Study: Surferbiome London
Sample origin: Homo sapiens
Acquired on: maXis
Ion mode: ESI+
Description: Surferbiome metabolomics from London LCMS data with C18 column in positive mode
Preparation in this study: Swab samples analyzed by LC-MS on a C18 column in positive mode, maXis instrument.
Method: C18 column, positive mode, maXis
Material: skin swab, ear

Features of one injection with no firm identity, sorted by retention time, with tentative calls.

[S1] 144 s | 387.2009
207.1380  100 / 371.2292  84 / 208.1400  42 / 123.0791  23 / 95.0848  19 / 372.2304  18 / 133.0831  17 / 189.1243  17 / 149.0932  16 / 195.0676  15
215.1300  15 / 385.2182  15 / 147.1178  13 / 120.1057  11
Ion formula probably C19H31O8+. Some main peaks are unassigned, so the spectrum may be mixed.

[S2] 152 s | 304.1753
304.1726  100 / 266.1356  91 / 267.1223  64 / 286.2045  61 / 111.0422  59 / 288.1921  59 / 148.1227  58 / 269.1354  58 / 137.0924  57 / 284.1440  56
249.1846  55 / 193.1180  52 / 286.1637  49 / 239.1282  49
Ion formula probably C14H26NO6+. The call may need more than this one scan. Some main peaks are unassigned, so the spectrum may be mixed.

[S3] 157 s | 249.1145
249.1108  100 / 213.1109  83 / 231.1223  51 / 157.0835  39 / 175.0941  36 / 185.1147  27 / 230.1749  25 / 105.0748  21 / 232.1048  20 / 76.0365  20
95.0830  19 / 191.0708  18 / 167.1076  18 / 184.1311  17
Not annotated.

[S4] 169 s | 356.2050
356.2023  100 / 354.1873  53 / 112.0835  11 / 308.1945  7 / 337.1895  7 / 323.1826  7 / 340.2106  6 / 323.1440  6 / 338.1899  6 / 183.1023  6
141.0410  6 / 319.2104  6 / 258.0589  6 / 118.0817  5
The ion is C16H31NNaO6+. This ion alone may not settle the call.

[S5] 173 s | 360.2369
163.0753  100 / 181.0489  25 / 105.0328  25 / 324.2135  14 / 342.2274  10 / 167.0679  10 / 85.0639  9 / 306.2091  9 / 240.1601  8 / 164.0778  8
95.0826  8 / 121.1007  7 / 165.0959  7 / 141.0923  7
Ion formula probably C18H34NO6+. The call may need more than this one scan.
Chance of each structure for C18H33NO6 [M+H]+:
- COC(=O)CCC(=O)OCCOCCN1C(C)(C)CC(O)CC1(C)C (in silico): 0.07
- COC(=O)CCC(=O)OC1CC(C)(C)N(OCC(C)(C)O)C(C)(C)C1: 0.04
- none of these: 0.89
Annotated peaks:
- 342.2274 C18H32NO5+ (loss of H2O)
- 181.0489 C9H9O4+ (loss of C9H25NO2)
- 163.0753 C10H11O2+ (loss of C8H23NO4)
- 121.1007 C9H13+
- 105.0328 C7H5O+
- 85.0639 C5H9O+

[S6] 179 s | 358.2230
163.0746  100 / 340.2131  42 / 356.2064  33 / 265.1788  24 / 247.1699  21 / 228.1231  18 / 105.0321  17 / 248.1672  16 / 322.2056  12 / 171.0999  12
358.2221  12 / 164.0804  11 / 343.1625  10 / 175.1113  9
Not annotated.

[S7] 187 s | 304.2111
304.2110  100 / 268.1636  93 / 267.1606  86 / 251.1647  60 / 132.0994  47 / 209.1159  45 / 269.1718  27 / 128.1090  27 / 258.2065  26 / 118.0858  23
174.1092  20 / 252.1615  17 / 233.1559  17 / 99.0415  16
Mass differences fit H2O + NH3 to 269.1718. By mass alone: 118.0858 C5H12NO2+.

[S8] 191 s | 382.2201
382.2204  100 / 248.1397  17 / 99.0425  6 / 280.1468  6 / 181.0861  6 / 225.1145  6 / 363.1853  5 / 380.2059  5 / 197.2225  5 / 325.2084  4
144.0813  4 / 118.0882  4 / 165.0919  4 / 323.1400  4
Not annotated.

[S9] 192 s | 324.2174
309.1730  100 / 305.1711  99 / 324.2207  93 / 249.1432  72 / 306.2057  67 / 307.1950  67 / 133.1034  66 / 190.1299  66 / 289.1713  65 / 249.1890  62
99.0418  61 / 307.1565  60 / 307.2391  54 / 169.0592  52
Ion formula probably C18H30NO4+. Some main peaks are unassigned, so the spectrum may be mixed.

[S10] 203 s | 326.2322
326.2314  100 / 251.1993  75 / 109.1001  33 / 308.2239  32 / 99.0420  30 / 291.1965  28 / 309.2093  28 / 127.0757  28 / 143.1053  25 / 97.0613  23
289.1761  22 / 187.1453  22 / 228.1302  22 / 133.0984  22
The ion is C18H32NO4+.

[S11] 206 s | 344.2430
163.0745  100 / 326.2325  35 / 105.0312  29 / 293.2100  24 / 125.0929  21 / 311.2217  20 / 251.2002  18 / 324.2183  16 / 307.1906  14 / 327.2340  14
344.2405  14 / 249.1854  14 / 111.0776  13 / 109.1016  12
Ion formula probably C18H34NO5+.

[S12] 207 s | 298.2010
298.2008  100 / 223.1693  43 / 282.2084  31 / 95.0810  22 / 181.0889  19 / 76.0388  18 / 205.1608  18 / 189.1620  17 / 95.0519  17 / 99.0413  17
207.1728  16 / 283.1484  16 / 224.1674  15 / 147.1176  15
The ion is C16H28NO4+.

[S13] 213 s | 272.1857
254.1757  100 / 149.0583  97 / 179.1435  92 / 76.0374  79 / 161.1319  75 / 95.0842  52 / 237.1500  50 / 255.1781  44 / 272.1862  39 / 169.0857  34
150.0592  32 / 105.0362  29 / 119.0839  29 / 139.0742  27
Ion C14H26NO4+, likely [M+H]+ of C14H25NO4; structure open.

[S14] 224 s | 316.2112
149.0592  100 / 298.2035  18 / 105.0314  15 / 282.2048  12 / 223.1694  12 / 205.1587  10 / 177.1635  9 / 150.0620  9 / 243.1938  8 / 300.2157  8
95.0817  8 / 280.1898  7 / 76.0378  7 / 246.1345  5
Ion formula probably C16H30NO5+.
Annotated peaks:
- 280.1898 C16H26NO3+ (loss of 2 H2O)
- 243.1938 C14H27O3+ (loss of C2H3NO2)
- 223.1694 C14H23O2+ (loss of C2H7NO3)
- 205.1587 C14H21O+ (loss of C2H9NO4)
- 177.1635 C13H21+ (loss of C3H9NO5)
- 149.0592 C9H9O2+ (loss of C7H21NO3)

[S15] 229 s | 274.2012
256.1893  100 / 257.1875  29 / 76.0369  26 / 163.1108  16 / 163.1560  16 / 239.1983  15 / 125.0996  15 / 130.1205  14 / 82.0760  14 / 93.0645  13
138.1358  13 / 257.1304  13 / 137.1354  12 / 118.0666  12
Ion formula probably C14H28NO4+. Some main peaks are unassigned, so the spectrum may be mixed.

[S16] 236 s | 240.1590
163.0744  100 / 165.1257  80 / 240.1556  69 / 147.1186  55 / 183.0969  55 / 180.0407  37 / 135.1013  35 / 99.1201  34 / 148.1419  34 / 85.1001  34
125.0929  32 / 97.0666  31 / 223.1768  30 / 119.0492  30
Mass differences fit C2H5NO2 to 165.1257. By mass alone: 135.1013 C6H15O3+, 85.1001 C6H13+.

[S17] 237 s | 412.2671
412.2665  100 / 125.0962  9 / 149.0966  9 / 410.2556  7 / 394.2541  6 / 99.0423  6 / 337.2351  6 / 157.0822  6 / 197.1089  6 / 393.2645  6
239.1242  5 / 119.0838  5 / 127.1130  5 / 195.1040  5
The ion is C20H39NNaO6+. This ion alone may not settle the call.

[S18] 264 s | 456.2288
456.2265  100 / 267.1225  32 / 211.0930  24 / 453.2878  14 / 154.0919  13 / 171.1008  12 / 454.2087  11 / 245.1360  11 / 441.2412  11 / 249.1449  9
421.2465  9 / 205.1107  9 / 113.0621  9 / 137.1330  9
Unassigned.

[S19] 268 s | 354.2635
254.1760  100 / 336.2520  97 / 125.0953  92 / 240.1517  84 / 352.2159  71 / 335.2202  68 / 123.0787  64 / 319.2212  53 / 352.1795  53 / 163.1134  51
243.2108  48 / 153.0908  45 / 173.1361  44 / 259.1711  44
The ion is C20H36NO4+. Some main peaks are unassigned, so the spectrum may be mixed.

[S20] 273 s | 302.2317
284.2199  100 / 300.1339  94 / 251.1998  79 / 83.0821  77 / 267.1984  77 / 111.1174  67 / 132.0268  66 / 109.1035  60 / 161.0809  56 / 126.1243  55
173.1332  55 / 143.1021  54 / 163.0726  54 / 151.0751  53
The ion is C16H32NO4+. This scan alone may not settle the call. Some main peaks are unassigned, so the spectrum may be mixed.

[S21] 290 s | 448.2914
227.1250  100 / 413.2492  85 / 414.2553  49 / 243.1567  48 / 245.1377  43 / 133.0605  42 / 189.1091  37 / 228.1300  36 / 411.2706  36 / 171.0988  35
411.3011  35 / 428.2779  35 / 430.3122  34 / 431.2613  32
Mass differences fit NH3 to 431.2613.

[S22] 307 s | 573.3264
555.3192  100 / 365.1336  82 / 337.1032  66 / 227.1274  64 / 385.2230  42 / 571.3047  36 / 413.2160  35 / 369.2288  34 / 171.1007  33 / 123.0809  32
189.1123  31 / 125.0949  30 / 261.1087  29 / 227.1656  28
Ion formula probably C25H45N6O9+. The call may need more than this one scan.
Annotated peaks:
- 261.1087 C11H13N6O2+
- 227.1656 C16H21N+•
- 171.1007 C9H15O3+
- 125.0949 C8H13O+
- 123.0809 C8H11O+

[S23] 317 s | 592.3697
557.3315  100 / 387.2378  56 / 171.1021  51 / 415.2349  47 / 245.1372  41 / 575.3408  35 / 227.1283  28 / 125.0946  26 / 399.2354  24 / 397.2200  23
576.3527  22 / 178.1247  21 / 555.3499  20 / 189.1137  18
The ion is C29H54NO11+. This scan alone may not settle the call.
Annotated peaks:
- 575.3408 C29H51O11+ (loss of NH3)
- 557.3315 C29H49O10+ (loss of H2O + NH3)
- 399.2354 C21H35O7+ (loss of C8H19NO4)
- 387.2378 C20H35O7+
- 245.1372 C12H21O5+
- 227.1283 C15H17NO+•
- 189.1137 C12H15NO+•
- 125.0946 C8H13O+

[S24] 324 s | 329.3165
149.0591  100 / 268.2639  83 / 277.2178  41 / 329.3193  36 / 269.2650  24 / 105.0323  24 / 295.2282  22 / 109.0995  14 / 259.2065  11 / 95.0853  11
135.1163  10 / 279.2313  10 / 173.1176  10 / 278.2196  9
Ion formula probably C19H41N2O2+.

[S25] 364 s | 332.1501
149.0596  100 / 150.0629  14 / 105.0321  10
Likely Diethylene glycol dibenzoate, O=C(OCCOCCOC(=O)c1ccccc1)c1ccccc1 or a close isomer (C18H18O5, [M+NH4]+). Class: Benzene and substituted derivatives.
Chance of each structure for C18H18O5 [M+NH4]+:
- Diethylene glycol dibenzoate, O=C(OCCOCCOC(=O)c1ccccc1)c1ccccc1: 0.49
- none of these: 0.51
Annotated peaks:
- 149.0596 C9H9O2+ (loss of C9H13NO3)

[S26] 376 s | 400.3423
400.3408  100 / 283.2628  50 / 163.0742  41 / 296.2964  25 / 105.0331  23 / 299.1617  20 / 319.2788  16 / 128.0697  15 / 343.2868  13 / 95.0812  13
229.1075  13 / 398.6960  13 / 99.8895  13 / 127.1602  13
The ion is C23H46NO4+.

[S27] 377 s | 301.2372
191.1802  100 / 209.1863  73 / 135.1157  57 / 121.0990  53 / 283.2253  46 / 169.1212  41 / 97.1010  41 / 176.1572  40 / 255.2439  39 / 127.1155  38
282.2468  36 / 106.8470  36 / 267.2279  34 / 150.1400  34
Ion formula probably C17H33O4+. Some main peaks are unassigned, so the spectrum may be mixed.

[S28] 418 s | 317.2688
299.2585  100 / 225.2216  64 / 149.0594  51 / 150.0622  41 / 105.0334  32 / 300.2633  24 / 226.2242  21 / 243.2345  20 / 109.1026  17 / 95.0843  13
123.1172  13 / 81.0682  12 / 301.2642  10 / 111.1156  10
A weak lead: MG 15:0, C18H36O4, [M+H]+.

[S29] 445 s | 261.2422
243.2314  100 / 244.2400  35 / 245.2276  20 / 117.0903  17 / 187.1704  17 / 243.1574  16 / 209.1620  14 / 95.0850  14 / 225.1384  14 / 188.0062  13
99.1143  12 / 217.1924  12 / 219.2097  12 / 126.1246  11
Ion formula probably C15H33O3+.
